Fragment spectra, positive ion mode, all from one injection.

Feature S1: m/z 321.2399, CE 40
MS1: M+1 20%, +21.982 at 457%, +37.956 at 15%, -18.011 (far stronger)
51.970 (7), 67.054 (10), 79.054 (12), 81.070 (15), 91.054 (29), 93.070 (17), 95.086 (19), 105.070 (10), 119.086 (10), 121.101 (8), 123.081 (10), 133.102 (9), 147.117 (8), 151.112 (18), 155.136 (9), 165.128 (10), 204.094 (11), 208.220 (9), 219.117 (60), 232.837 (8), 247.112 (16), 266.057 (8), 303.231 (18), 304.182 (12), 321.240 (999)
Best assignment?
Best ion formula, uncertain: C18H34NaO3+. The call may need more than this one scan. Confidence 0.76. Retention 9.0 min.
Ranked candidates for C18H34O3 [M+Na]+: FA 18:1+1O, CCCCCCCCC1OC1CCCCCCCC(=O)O, p=20% | something else, p=80%
Assigned peaks: 67.054: C5H7+ | 79.054: C6H7+ | 81.070: C6H9+ | 91.054: C7H7+ | 93.070: C7H9+ | 95.086: C7H11+ | 105.070: C8H9+ | 119.086: C9H11+ | 121.101: C9H13+ | 123.081: C8H11O+ | 133.102: C10H13+ | 147.117: C11H15+ | 151.112: C10H15O+ | 165.128: C11H17O+ | 303.231: C18H32NaO2+ loss of H2O | 321.240: C18H34NaO3+ precursor

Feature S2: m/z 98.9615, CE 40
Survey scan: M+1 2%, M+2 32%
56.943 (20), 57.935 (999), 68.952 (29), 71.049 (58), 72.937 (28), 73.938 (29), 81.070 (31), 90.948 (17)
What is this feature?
Likely inorganic or metal-containing ion. Confidence 0.80. Retention 9.1 min.

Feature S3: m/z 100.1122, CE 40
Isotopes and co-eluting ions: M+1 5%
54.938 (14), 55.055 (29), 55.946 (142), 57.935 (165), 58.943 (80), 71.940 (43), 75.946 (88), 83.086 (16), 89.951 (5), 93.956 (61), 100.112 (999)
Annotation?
Composition C6H14N+; not identified further. Retention 9.1 min.

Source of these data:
Sample origin: Mus musculus
Mass spectrometer: Thermo Q Exactive HF hybrid Orbitrap
Material: brown adipose tissue
Genotype: wild type
Time: 2 days
Treatment: room temperature control 23 C
Method: positive mode, BEH C18
Study: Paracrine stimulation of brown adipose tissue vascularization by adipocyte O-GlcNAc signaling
